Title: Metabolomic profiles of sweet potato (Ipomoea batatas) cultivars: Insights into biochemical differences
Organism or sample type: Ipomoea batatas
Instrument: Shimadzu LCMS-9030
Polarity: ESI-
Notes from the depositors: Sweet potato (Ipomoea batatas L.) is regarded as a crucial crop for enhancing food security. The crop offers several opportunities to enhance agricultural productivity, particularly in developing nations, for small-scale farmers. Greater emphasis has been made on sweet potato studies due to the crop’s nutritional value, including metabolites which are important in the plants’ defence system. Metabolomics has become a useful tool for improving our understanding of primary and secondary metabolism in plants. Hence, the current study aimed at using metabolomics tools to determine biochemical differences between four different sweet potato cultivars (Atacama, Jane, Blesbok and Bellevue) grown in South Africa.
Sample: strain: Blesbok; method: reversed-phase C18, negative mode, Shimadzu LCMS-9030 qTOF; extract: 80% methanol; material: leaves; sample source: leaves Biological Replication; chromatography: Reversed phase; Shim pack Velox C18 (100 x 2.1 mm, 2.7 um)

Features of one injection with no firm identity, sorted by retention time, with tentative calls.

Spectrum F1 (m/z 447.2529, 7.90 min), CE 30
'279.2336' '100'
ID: Tentatively CCCCCC=CCC=CCCCCCCCC(=O)OCC(O)COP(=O)(O)OC or a related isomer (C22H41O7P, [M-H]-). (p = 0.56).
Peaks:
  m/z 279.2336 C18H31O2-
Candidates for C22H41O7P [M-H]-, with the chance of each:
  CCCCCC=CCC=CCCCCCCCC(=O)OCC(O)COP(=O)(O)OC 0.56
  CCCCCC=CCC=CCCCCCCCC(=O)OC(CO)COP(=O)(O)OC (in silico) 0.06
  other 0.38

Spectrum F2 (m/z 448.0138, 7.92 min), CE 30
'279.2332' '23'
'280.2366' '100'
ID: Reads as multiply charged ion. Another ion of the same compound would help confirm this. (p = 0.90) The spectrum may be mixed.

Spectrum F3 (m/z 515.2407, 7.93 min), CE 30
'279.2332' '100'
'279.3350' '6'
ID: C23H41NaO9P-; most likely C22H41O7P as [M-H+HCOONa]-. No structure assigned. Another ion of the same compound would help confirm this. (p = 0.75).
Peaks:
  m/z 279.2332 C18H31O2-

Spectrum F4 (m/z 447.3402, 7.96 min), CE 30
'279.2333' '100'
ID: Tentative formulas, best first: C28H48O2P- (score 0.20, explains 65%). The spectrum may be mixed.

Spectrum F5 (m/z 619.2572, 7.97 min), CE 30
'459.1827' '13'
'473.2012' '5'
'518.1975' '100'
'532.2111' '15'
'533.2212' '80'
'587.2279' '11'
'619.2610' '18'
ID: Precursor loses CH4O to 587.2279. Tentative formulas, best first: C36H35N4O6- (score 0.15, explains 92%).

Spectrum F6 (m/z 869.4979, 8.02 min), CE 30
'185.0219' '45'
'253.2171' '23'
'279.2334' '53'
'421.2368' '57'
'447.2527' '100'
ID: Tentative composition C43H79ClO13P-. Another ion of the same compound would help confirm this. (p = 0.71).
Peaks:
  m/z 279.2334 C18H31O2-
  m/z 253.2171 C16H29O2-

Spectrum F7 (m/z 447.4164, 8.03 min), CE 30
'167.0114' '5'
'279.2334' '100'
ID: Reads as multiply charged ion. Another ion of the same compound would help confirm this. (p = 0.90) The spectrum may be mixed.

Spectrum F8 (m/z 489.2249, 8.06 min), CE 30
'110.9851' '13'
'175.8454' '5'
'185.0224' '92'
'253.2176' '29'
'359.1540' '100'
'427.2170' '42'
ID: Tentative composition C21H39NaO9P-. Another ion of the same compound would help confirm this.

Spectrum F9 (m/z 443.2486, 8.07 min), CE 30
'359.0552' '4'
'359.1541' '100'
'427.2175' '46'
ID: Tentative formulas, best first: C23H39O6S- (score 0.71, explains 80%); C19H39O11- (score 0.13, explains 73%). Top candidate: [M-H]- of C23H40O6S. Under C23H39O6S-: peaks explained: 427.2175 C22H35O6S-, 359.1541 C17H27O6S-.

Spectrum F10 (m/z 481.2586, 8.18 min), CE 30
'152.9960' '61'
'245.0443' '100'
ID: Tentative composition C22H42O9P-.

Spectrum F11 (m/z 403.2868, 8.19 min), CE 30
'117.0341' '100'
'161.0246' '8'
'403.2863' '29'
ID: C25H39O4-; most likely C25H40O4 as [M-H]-. No structure assigned. Likely class: Benzene and substituted derivatives. (p = 0.98).
Peaks:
  m/z 403.2863 C25H39O4- (precursor)
  m/z 161.0246 C9H5O3-
  m/z 117.0341 C8H5O-
Candidates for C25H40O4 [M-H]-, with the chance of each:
  bis(2-ethylhexyl) 2-phenylpropanedioate, CCCCC(CC)COC(=O)C(C(=O)OCC(CC)CCCC)c1ccccc1 0.16
  hexadecyl 3-(3,4-dihydroxyphenyl)prop-2-enoate, CCCCCCCCCCCCCCCCOC(=O)C=Cc1ccc(O)c(O)c1 0.11
  bis(2-ethylhexyl) cyclohepta-1,3,6-triene-1,2-dicarboxylate, CCCCC(CC)COC(=O)C1=C(C(=O)OCC(CC)CCCC)C=CCC=C1 0.04
  other 0.69

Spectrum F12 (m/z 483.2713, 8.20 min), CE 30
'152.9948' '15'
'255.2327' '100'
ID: Tentatively the lipid LPG 16:0 (C22H45O9P, [M-H]-). (p = 0.65).
Peaks:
  m/z 255.2327 C16H31O2-
  m/z 152.9948 C3H6O5P-

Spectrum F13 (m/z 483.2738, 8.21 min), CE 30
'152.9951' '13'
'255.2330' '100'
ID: Likely the lipid LPG 16:0 (C22H45O9P, [M-H]-). (p = 0.81).
Peaks:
  m/z 255.2330 C16H31O2-
  m/z 152.9951 C3H6O5P-

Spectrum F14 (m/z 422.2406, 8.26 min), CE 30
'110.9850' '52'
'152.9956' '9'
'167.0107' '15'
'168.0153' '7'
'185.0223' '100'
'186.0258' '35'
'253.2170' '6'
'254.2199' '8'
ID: C20H38O7P-; most likely C20H39O7P as [M-H]-. No structure assigned. The selected precursor is its M+1 isotope peak. (p = 0.85)

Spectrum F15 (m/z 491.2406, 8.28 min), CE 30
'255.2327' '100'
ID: Tentative composition C21H41NaO9P-. Another ion of the same compound would help confirm this. (p = 0.86).
Peaks:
  m/z 255.2327 C16H31O2-

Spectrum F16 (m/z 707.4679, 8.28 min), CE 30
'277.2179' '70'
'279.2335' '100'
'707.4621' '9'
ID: The ion is C40H68O8P-. (p = 1.00).
Peaks:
  m/z 707.4621 C40H68O8P- (precursor)
  m/z 279.2335 C18H31O2-
  m/z 277.2179 C18H29O2-

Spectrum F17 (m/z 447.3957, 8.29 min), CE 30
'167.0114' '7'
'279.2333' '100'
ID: Tentative formulas, best first: C28H51N2O2- (score 0.38, explains 53%). The spectrum may be mixed.

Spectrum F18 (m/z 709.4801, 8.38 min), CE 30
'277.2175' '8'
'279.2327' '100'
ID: C40H70O8P-; most likely C40H71O8P as [M-H]-. No structure assigned. Likely class: Glycerophospholipids. (p = 0.99).
Peaks:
  m/z 279.2327 C18H31O2-
  m/z 277.2175 C18H29O2-
Candidates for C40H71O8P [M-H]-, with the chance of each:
  CCC=CCC=CCC=CCCCCCCCC(=O)OC(COC(=O)CCCCCCCC=CCCCCCCCC)COP(=O)(O)OC 0.25
  CCC=CCC=CCC=CCCCCCCCCCC(=O)OC(COC(=O)CCCCCCCC=CCCCCCC)COP(=O)(O)OC 0.07
  CCCCC=CCC=CCCCCCCCC(=O)OCC(COP(=O)(O)OCC)OC(=O)CCCCCCCC=CCC=CCCCCC 0.06
  CCCC=CCC=CCCCCCCCC(=O)OCC(COP(=O)(O)OCCC)OC(=O)CCCCCCCC=CCC=CCCCCC 0.04
  other 0.58

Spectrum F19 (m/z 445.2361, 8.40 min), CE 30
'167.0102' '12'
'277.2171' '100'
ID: C22H38O7P-; most likely C22H39O7P as [M-H]-. No structure assigned. Likely class: Glycerophospholipids. (p = 0.96).
Peaks:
  m/z 277.2171 C18H29O2-
Candidates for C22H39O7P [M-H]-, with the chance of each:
  CCC=CCC=CCC=CCCCCCCCC(=O)OCC(O)COP(=O)(O)OC (in silico) 0.13
  CCC=CCC=CCC=CCCCCCCCC(=O)OC(CO)COP(=O)(O)OC (in silico) 0.04
  other 0.83
